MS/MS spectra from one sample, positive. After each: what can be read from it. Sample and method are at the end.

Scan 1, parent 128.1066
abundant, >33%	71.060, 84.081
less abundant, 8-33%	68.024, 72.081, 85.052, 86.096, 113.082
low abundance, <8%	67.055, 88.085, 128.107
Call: Best ion formula, uncertain: C7H14NO+. (p = 0.50). tR 0.3 min.
Structure candidates for C7H13NO [M+H]+, most likely first: Nortropine, OC1CC2CCC(C1)N2 (0.13); 1-(pyrrolidin-1-yl)propan-2-one, CC(=O)CN1CCCC1 (0.03); other (0.84)
Assigned peaks: 128.107 C7H14NO+ (precursor); 86.096 C5H12N+; 84.081 C5H10N+; 72.081 C4H10N+

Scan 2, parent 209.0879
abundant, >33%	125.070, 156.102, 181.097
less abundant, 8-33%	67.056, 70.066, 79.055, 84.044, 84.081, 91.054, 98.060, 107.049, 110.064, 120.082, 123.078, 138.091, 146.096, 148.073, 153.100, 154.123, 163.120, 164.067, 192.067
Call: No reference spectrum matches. Formula: undetermined. By mass alone: 156.102 C8H14NO2+, 146.096 C10H12N+, 138.091 C8H12NO+, 98.060 C5H8NO+, 84.044 C4H6NO+. Commonly read as 84.044 (glutamate or glutamine fragment), though other structures fit. tR 0.6 min.

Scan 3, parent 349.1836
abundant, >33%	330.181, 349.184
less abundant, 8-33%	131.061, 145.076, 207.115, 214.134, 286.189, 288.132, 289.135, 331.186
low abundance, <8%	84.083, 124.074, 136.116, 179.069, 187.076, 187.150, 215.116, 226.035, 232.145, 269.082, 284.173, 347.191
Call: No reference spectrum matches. Formula: undetermined. By mass alone: 131.061 C8H7N2+. tR 3.1 min.

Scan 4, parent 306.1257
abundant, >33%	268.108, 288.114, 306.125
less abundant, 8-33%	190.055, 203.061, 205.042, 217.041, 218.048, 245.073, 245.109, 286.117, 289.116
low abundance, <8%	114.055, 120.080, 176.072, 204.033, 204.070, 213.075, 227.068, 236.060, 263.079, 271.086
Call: [M+H]+ of C15H16FN3O3, probably NCCNc1cc2c(cc1F)c(=O)c(C(=O)O)cn2C1CC1. Class: Quinolines and derivatives. (p = 0.72). tR 3.2 min.
Structure candidates for C15H16FN3O3 [M+H]+, most likely first: NCCNc1cc2c(cc1F)c(=O)c(C(=O)O)cn2C1CC1 (0.72); other (0.28)
Assigned peaks: 306.125 C15H17FN3O3+ (precursor); 288.114 C15H15FN3O2+; 286.117 C15H16N3O3+; 271.086 C15H12FN2O2+; 245.109 C14H14FN2O+; 236.060 C14H7FN3+; 218.048 C11H7FN2O2+•; 217.041 C11H6FN2O2+; 176.072 C7H11FNO3+; 120.080 C8H10N+; 114.055 C5H8NO2+

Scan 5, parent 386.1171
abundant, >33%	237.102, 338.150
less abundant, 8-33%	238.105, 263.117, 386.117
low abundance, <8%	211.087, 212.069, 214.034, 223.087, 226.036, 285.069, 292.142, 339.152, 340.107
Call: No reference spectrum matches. Ranked ion formulas (unconfirmed): C19H20N3O4S+ (74% of fragment height). Top candidate: [M+H]+ of C19H19N3O4S. If C19H20N3O4S+: peaks explained: 338.150 C19H20N3O3+, 263.117 C17H15N2O+, 237.102 C15H13N2O+. tR 3.3 min.

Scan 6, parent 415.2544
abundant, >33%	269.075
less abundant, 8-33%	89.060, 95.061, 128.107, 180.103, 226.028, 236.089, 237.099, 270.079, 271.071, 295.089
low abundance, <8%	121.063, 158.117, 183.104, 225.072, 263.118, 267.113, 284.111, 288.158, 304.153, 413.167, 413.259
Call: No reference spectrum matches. Formula: undetermined. By mass alone: 128.107 C7H14NO+, 95.061 C5H7N2+, 89.060 C4H9O2+. Commonly read as 89.060 (polyethylene glycol unit), though other structures fit. tR 3.5 min.

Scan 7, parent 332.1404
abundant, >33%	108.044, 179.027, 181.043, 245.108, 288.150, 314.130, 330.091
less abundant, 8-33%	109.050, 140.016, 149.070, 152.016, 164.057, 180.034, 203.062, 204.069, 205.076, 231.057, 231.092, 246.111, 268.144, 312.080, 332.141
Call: Ion C17H19FN3O3+, likely [M+H]+ of C17H18FN3O3; structure open. tR 3.6 min.

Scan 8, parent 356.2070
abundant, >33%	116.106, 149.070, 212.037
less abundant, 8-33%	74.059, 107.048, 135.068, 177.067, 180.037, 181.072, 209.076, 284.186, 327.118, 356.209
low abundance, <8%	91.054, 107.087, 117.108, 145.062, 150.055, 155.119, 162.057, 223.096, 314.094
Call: Best ion formula, uncertain: C18H30NO6+. tR 3.6 min.

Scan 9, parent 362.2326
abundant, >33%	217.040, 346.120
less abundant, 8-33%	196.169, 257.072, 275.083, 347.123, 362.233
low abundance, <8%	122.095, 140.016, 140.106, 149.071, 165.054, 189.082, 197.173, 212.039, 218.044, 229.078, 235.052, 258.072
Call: Best ion formula, uncertain: C21H32NO4+. Much of the strong signal is not assigned to this ion. tR 3.7 min.

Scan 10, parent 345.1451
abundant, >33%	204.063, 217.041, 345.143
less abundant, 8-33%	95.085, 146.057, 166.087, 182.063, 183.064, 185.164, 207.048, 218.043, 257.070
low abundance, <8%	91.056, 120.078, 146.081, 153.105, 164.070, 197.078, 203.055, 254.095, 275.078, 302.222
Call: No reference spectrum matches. Formula: undetermined. By mass alone: 146.081 C6H12NO3+, 95.085 C7H11+. tR 3.7 min.

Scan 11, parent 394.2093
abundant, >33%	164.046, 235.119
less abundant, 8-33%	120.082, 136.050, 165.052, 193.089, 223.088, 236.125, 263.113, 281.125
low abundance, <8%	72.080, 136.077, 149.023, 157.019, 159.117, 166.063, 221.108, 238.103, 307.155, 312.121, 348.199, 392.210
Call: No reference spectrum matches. Formula: undetermined. By mass alone: 159.117 C12H15+, 72.080 C4H10N+. tR 3.8 min.

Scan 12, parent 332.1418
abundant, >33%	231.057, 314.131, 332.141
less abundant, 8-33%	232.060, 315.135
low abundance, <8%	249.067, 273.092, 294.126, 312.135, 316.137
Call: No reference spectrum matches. Ranked ion formulas (unconfirmed): C19H23ClNO2+ (67% of fragment height); C11H23N3NaO7+ (66% of fragment height). Losses from the precursor: H2O to 314.131. tR 3.9 min.

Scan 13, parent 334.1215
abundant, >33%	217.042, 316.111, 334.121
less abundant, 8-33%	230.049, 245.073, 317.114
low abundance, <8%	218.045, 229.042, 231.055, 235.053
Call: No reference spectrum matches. Ranked ion formulas (unconfirmed): C16H20N3O3S+ (72% of fragment height). Losses from the precursor: H2O to 316.111. tR 4.0 min.

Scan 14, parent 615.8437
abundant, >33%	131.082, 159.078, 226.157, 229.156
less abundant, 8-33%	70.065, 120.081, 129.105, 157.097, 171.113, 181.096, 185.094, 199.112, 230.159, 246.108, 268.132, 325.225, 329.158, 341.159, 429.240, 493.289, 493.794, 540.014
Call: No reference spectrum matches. Formula: undetermined. By mass alone: 131.082 C5H11N2O2+, 120.081 C8H10N+, 70.065 C4H8N+. Commonly read as 120.081 (phenylalanine immonium), though other structures fit. tR 4.1 min.

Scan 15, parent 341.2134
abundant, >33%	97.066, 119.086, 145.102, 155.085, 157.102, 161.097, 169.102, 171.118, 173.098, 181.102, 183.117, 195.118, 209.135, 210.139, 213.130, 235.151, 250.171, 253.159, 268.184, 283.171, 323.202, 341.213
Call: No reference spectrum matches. Formula: undetermined. Losses from the precursor: H2O to 323.202. By mass alone: 119.086 C9H11+. tR 4.2 min.

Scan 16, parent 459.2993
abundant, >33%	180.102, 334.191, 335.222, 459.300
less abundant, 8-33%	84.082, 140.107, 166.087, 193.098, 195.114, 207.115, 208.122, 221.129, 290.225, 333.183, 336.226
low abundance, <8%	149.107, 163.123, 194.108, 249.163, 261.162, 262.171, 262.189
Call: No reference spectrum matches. Formula: undetermined. By mass alone: 163.123 C10H15N2+, 149.107 C9H13N2+, 140.107 C8H14NO+. tR 4.2 min.

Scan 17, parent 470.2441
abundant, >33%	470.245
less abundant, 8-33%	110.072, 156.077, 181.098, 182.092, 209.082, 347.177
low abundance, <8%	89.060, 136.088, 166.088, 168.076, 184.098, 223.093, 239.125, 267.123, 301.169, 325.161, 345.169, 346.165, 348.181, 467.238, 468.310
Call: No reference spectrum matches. Formula: undetermined. By mass alone: 168.076 C7H10N3O2+, 89.060 C4H9O2+. Commonly read as 89.060 (polyethylene glycol unit), though other structures fit. tR 4.3 min.

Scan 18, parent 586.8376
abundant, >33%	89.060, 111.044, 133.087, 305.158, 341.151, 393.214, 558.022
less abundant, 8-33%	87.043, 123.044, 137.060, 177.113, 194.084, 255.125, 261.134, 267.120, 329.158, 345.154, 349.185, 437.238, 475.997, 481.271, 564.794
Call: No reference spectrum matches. Formula: undetermined. By mass alone: 111.044 C6H7O2+, 89.060 C4H9O2+, 87.043 C4H7O2+. Commonly read as 89.060 (polyethylene glycol unit), though other structures fit. tR 4.3 min.

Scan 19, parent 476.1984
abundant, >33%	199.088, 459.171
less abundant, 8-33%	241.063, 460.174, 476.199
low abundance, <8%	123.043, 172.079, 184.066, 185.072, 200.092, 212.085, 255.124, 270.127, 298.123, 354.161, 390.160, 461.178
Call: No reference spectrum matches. Formula: undetermined. Losses from the precursor: NH3 to 459.171. tR 4.4 min.

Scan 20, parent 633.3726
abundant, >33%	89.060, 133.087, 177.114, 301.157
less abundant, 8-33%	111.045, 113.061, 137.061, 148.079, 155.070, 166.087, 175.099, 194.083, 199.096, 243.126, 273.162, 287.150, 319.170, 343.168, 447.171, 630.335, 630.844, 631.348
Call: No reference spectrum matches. Formula: undetermined. By mass alone: 155.070 C8H11O3+, 89.060 C4H9O2+. Commonly read as 89.060 (polyethylene glycol unit), though other structures fit. tR 4.4 min.

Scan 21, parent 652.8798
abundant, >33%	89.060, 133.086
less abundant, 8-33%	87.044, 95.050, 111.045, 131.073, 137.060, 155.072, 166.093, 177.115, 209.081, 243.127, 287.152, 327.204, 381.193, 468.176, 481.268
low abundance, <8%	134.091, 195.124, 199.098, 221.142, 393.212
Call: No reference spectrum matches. Formula: undetermined. By mass alone: 137.060 C8H9O2+, 133.086 C6H13O3+, 95.050 C6H7O+, 89.060 C4H9O2+, 87.044 C4H7O2+. Commonly read as 133.086 (polyethylene glycol unit), 89.060 (polyethylene glycol unit), though other structures fit. tR 4.4 min.

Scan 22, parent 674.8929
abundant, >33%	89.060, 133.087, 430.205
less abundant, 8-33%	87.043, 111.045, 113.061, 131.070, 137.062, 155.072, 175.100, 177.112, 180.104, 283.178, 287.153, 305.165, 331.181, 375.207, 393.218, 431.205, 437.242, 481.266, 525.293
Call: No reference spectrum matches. Formula: undetermined. By mass alone: 131.070 C6H11O3+, 89.060 C4H9O2+. Commonly read as 89.060 (polyethylene glycol unit), though other structures fit. tR 4.5 min.

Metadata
Species named by the depositors: Homo sapiens
Instrument: maXis
Extract: ethanol
Method: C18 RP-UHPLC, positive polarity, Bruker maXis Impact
Title: CIAO C18-LC-MS/MS Positive Polarity
Keywords: fecal, plasma, food
